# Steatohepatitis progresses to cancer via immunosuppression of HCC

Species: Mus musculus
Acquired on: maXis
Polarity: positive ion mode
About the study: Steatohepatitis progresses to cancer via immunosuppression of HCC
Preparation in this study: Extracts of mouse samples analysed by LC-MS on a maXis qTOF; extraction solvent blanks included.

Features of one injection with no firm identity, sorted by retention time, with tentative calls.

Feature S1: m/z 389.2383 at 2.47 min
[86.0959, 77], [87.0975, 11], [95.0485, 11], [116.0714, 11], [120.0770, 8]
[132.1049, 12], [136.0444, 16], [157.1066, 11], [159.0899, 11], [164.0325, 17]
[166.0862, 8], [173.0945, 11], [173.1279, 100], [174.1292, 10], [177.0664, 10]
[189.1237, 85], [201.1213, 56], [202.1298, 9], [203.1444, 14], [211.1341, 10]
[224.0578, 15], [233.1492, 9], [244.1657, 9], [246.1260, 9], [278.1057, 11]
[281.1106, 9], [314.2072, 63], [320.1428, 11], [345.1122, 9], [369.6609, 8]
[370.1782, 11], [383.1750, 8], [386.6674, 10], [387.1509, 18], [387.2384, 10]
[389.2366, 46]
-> Ion C17H33N4O6+, likely [M+H]+ of C17H32N4O6; structure open. A better scan would help confirm this.
Annotated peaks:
  m/z 86.0959 C5H12N+
  m/z 95.0485 C6H7O+
  m/z 116.0714 C5H10NO2+
  m/z 120.0770 C3H10N3O2+
  m/z 164.0325 C6H4N4O2+•
  m/z 166.0862 C9H12NO2+
  m/z 173.0945 C10H11N3+•
  m/z 173.1279 C8H17N2O2+
  m/z 177.0664 C9H9N2O2+
  m/z 189.1237 C8H17N2O3+
  m/z 233.1492 C10H21N2O4+ (loss of C7H12N2O2)
  m/z 244.1657 C11H22N3O3+ (loss of C6H11NO3)
  m/z 314.2072 C15H28N3O4+ (loss of C2H5NO2)
  m/z 389.2366 precursor

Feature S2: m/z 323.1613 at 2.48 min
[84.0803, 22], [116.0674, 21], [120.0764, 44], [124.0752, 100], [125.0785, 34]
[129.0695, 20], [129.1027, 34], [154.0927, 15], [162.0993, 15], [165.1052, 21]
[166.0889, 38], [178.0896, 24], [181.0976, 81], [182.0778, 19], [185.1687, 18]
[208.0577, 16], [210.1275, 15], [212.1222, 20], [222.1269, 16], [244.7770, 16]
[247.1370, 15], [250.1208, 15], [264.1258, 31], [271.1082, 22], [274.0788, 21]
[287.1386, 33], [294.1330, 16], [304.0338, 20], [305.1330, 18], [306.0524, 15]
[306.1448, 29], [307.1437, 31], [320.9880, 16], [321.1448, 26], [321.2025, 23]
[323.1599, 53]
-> Small ions: 129.0695 C10H9+, 124.0752 C7H10NO+, 84.0803 C5H10N+. Commonly read as 84.0803 (lysine or pipecolate immonium), though other structures fit. Formula: undetermined. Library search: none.

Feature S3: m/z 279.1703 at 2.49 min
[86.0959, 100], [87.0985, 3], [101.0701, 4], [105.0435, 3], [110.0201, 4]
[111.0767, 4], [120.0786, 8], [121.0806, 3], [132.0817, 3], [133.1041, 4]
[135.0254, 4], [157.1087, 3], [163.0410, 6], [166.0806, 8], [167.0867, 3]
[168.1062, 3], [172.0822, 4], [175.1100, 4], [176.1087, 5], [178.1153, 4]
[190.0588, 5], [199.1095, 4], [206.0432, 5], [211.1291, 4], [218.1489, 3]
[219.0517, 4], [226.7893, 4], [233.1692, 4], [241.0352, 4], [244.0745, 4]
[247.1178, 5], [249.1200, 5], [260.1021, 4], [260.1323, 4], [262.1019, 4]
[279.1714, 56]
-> Ion C15H23N2O3+, likely [M+H]+ of C15H22N2O3; structure open. Class: Carboxylic acids and derivatives.
Annotated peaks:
  m/z 86.0959 C5H12N+ (loss of C10H11NO3)
  m/z 101.0701 C4H9N2O+ (loss of C11H14O2)
  m/z 279.1714 precursor
Chance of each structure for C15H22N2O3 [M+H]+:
  H-Leu-Phe-OH, CC(C)CC(N)C(=O)NC(Cc1ccccc1)C(=O)O, p=0.14
  tolycaine, CCN(CC)CC(=O)Nc1c(C)cccc1C(=O)OC, p=0.04
  H-Ile-Phe, CCC(C)C(N)C(=O)NC(Cc1ccccc1)C(=O)O, p=0.04
  something else, p=0.78

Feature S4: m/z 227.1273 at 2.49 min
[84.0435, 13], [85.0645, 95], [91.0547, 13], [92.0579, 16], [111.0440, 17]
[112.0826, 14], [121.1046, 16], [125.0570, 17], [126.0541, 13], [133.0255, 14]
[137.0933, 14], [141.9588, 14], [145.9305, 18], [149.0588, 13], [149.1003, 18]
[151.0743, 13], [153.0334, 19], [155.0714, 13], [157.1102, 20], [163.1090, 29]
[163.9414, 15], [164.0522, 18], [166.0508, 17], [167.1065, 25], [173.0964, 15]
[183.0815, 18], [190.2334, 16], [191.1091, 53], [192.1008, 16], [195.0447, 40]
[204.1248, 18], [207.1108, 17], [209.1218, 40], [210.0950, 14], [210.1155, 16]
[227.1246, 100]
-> Neutral losses: 3 H2O to 173.0964, C2H4O2 to 167.1065. Small ions: 111.0440 C6H7O2+, 91.0547 C7H7+, 85.0645 C5H9O+. Formula: undetermined. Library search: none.

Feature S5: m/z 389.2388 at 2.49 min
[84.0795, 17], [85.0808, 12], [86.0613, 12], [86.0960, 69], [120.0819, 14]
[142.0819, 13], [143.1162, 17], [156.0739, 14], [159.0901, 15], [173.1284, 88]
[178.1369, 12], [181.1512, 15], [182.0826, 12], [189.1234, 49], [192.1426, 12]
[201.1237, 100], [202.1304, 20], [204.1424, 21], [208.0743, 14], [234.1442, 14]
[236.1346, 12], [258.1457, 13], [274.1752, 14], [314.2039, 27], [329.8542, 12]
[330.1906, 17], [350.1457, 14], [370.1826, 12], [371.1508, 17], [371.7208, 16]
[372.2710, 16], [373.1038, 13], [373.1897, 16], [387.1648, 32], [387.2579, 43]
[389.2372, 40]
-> Ion formula probably C17H33N4O6+.

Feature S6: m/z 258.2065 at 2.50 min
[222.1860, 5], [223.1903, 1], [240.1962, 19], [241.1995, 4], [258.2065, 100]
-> Ion C14H28NO3+, likely [M+H]+ of C14H27NO3; structure open. A better scan would help confirm this.
Annotated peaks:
  m/z 240.1962 C14H26NO2+ (loss of H2O)
  m/z 258.2065 precursor

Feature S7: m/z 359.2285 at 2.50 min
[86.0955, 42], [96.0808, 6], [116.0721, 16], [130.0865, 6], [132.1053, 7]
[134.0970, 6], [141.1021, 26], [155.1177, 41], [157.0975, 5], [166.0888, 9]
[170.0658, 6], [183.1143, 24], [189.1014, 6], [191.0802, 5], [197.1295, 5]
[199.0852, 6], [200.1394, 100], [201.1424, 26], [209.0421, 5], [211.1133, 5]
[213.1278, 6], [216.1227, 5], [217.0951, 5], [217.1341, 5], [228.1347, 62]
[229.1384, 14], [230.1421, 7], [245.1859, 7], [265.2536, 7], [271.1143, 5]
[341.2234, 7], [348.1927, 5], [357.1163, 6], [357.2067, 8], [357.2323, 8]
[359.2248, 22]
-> Tentatively Asn-Leu-Ile, CCC(C)C(NC(=O)C(CC(C)C)NC(=O)C(N)CC(N)=O)C(=O)O or a related isomer (C16H30N4O5, [M+H]+).
Annotated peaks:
  m/z 86.0955 C5H12N+
  m/z 96.0808 C6H10N+
  m/z 130.0865 C6H12NO2+
  m/z 134.0970 C9H12N+
  m/z 141.1021 C7H13N2O+
  m/z 155.1177 C8H15N2O+
  m/z 157.0975 C7H13N2O2+
  m/z 189.1014 C11H13N2O+ (loss of C5H18N2O4)
  m/z 191.0802 C10H11N2O2+ (loss of C6H20N2O3)
  m/z 200.1394 C9H18N3O2+ (loss of C7H13NO3)
  m/z 216.1227 C10H18NO4+ (loss of C6H13N3O)
  m/z 217.1341 C13H17N2O+ (loss of C3H14N2O4)
  m/z 228.1347 C10H18N3O3+ (loss of C6H13NO2)
  m/z 245.1859 C12H25N2O3+ (loss of C4H6N2O2)
  m/z 359.2248 precursor

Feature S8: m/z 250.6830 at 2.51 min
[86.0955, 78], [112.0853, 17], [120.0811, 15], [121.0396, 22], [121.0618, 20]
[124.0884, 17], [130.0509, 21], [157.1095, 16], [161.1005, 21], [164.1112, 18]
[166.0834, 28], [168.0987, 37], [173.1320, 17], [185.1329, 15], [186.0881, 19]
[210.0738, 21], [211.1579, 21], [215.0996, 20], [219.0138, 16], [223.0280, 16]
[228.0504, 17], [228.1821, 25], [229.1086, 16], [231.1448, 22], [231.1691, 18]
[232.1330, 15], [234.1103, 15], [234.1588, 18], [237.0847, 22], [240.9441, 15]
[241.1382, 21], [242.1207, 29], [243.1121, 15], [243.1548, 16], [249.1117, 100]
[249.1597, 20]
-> Formula: undetermined. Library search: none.

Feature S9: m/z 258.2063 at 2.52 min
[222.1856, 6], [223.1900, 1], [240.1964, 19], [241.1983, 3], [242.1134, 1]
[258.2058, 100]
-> Ion C14H28NO3+, likely [M+H]+ of C14H27NO3; structure open.

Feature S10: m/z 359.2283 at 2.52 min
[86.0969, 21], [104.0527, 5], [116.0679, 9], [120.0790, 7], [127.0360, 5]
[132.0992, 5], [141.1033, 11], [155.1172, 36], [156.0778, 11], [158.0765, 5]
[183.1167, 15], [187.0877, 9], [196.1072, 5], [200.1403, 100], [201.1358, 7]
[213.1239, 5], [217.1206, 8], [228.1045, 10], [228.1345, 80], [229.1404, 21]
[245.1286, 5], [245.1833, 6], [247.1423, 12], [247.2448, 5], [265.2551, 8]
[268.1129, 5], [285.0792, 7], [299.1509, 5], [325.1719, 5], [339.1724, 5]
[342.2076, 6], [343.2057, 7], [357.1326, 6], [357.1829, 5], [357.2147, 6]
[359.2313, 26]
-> Tentatively Asn-Leu-Ile, CCC(C)C(NC(=O)C(CC(C)C)NC(=O)C(N)CC(N)=O)C(=O)O or a related isomer (C16H30N4O5, [M+H]+). Class: Polypeptides.
Annotated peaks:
  m/z 86.0969 C5H12N+
  m/z 155.1172 C8H15N2O+
  m/z 183.1167 C14H15+ (loss of C2H16N4O5)
  m/z 196.1072 C9H14N3O2+ (loss of C7H17NO3)
  m/z 213.1239 C10H17N2O3+ (loss of C6H14N2O2)
  m/z 228.1345 C10H18N3O3+ (loss of C6H13NO2)
  m/z 245.1286 C14H17N2O2+ (loss of C2H14N2O3)
  m/z 359.2313 precursor

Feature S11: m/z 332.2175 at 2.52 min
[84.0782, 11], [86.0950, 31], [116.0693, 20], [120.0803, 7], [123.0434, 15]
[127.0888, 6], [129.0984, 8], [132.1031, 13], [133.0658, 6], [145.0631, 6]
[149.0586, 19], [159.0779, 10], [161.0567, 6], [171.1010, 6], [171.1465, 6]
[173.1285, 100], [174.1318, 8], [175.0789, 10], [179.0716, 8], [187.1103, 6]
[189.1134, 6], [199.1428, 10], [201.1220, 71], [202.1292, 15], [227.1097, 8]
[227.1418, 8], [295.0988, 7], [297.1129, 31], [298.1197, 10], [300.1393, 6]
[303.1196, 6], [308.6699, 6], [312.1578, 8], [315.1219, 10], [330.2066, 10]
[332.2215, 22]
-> Ion formula probably C15H30N3O5+.
Annotated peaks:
  m/z 120.0803 C8H10N+
  m/z 123.0434 C7H7O2+
  m/z 149.0586 C9H9O2+ (loss of C6H21N3O3)
  m/z 159.0779 C9H9N3+•
  m/z 171.1010 C9H15O3+ (loss of C6H15N3O2)
  m/z 173.1285 C8H17N2O2+ (loss of C7H13NO3)
  m/z 199.1428 C10H19N2O2+ (loss of C5H11NO3)
  m/z 201.1220 C9H17N2O3+ (loss of C6H13NO2)
Chance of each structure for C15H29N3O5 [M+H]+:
  Ser-Leu-Leu, CC(C)CC(NC(=O)C(CC(C)C)NC(=O)C(N)CO)C(=O)O, p=0.20
  Ser-Ile-Ile, CCC(C)C(NC(=O)C(NC(=O)C(N)CO)C(C)CC)C(=O)O, p=0.13
  Ser-Ile-Leu, CCC(C)C(NC(=O)C(N)CO)C(=O)NC(CC(C)C)C(=O)O, p=0.09
  Ser-Leu-Ile, CCC(C)C(NC(=O)C(CC(C)C)NC(=O)C(N)CO)C(=O)O, p=0.07
  Thr-Val-Leu, CC(C)CC(NC(=O)C(NC(=O)C(N)C(C)O)C(C)C)C(=O)O, p=0.07
  something else, p=0.44

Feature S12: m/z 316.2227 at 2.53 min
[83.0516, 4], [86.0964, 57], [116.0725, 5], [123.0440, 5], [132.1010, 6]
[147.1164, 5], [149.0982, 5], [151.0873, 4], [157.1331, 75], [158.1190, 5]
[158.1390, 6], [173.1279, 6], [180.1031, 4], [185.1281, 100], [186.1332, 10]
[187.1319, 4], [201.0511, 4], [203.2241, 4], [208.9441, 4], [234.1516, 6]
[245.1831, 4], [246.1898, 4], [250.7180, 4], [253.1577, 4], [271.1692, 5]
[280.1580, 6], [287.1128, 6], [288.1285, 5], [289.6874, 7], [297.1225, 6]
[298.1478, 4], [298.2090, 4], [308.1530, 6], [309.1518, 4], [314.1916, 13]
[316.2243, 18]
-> Ion C15H30N3O4+, likely [M+H]+ of C15H29N3O4; structure open.
Annotated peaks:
  m/z 86.0964 C5H12N+
  m/z 123.0440 C7H7O2+ (loss of C8H23N3O2)
  m/z 132.1010 C6H14NO2+ (loss of C9H16N2O2)
  m/z 147.1164 C11H15+ (loss of C4H15N3O4)
  m/z 157.1331 C8H17N2O+ (loss of C7H13NO3)
  m/z 173.1279 C8H17N2O2+ (loss of C7H13NO2)
  m/z 185.1281 C9H17N2O2+ (loss of C6H13NO2)
  m/z 316.2243 precursor
Chance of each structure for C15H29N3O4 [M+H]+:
  Leu-Ala-Leu, CC(C)CC(N)C(=O)NC(C)C(=O)NC(CC(C)C)C(=O)O, p=0.14
  Ala-Ile-Ile, CCC(C)C(NC(=O)C(NC(=O)C(C)N)C(C)CC)C(=O)O, p=0.08
  Ala-Ile-Leu, CCC(C)C(NC(=O)C(C)N)C(=O)NC(CC(C)C)C(=O)O, p=0.07
  Ala-Leu-Ile, CCC(C)C(NC(=O)C(CC(C)C)NC(=O)C(C)N)C(=O)O, p=0.06
  Ile-Ala-Leu, CCC(C)C(N)C(=O)NC(C)C(=O)NC(CC(C)C)C(=O)O, p=0.06
  something else, p=0.59

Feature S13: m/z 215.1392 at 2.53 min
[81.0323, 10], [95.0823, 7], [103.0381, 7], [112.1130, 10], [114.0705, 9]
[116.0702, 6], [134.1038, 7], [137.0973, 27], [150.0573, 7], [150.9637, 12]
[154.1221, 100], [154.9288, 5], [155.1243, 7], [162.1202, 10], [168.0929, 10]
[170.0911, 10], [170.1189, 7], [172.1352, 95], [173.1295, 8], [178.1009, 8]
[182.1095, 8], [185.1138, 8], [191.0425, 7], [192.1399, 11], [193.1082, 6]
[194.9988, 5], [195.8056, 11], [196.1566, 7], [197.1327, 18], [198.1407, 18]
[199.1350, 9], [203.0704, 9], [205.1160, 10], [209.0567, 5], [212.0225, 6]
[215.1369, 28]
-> Ion formula probably C10H19N2O3+.

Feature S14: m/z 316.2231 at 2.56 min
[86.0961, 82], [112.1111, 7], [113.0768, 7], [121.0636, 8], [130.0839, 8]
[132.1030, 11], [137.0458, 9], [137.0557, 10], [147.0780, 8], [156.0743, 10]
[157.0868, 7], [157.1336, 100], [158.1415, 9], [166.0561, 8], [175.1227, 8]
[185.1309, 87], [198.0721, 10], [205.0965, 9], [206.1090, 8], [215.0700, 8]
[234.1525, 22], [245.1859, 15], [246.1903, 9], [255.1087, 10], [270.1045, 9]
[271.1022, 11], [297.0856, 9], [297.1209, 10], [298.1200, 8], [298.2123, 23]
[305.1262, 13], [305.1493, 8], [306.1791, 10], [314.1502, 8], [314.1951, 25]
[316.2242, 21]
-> Ion C15H30N3O4+, likely [M+H]+ of C15H29N3O4; structure open.
Annotated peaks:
  m/z 86.0961 C5H12N+
  m/z 112.1111 C7H14N+
  m/z 137.0557 C3H9N2O4+ (loss of C12H21N)
  m/z 157.1336 C8H17N2O+ (loss of C7H13NO3)
  m/z 245.1859 C12H25N2O3+ (loss of C3H5NO)
  m/z 298.2123 C15H28N3O3+ (loss of H2O)
  m/z 316.2242 precursor
Chance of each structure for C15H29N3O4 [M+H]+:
  Leu-Ala-Leu, CC(C)CC(N)C(=O)NC(C)C(=O)NC(CC(C)C)C(=O)O, p=0.15
  Ala-Ile-Ile, CCC(C)C(NC(=O)C(NC(=O)C(C)N)C(C)CC)C(=O)O, p=0.08
  Ala-Leu-Leu, CC(C)CC(NC(=O)C(CC(C)C)NC(=O)C(C)N)C(=O)O, p=0.05
  Ala-Ile-Leu, CCC(C)C(NC(=O)C(C)N)C(=O)NC(CC(C)C)C(=O)O, p=0.05
  Ala-Leu-Ile, CCC(C)C(NC(=O)C(CC(C)C)NC(=O)C(C)N)C(=O)O, p=0.05
  something else, p=0.62

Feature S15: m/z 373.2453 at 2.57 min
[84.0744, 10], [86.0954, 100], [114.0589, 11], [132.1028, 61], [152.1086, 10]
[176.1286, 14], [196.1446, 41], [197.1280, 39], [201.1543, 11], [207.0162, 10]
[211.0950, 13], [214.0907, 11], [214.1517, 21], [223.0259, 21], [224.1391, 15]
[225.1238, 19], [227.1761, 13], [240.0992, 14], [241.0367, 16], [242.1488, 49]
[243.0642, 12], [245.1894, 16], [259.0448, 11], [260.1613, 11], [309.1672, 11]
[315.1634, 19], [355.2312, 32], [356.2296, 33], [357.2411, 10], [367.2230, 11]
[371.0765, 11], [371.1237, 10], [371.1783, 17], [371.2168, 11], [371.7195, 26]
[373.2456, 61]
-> The ion is C17H33N4O5+. A better scan would help confirm this.

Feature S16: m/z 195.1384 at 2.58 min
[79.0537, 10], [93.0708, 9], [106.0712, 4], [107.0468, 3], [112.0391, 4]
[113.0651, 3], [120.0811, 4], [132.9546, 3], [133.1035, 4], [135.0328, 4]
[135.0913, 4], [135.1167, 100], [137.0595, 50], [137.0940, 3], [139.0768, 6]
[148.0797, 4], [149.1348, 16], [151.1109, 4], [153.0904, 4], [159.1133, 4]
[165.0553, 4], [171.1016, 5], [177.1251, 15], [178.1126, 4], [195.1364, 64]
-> Ion C12H19O2+, likely [M+H]+ of C12H18O2; structure open.
Annotated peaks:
  m/z 79.0537 C6H7+ (loss of C6H12O2)
  m/z 135.1167 C10H15+ (loss of C2H4O2)
  m/z 137.0595 C8H9O2+ (loss of C4H10)
  m/z 151.1109 C10H15O+ (loss of C2H4O)
  m/z 153.0904 C9H13O2+ (loss of C3H6)
  m/z 195.1364 precursor
Chance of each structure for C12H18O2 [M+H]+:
  C=C(C)C1CC=C(C)C(OC(C)=O)C1, p=0.05
  2-[(1R)-2-pent-2-enylcyclopent-2-en-1-yl]acetic acid, CCC=CCC1=CCCC1CC(=O)O, p=0.05
  C=C(COC(C)=O)C1CC=C(C)CC1, p=0.04
  something else, p=0.86
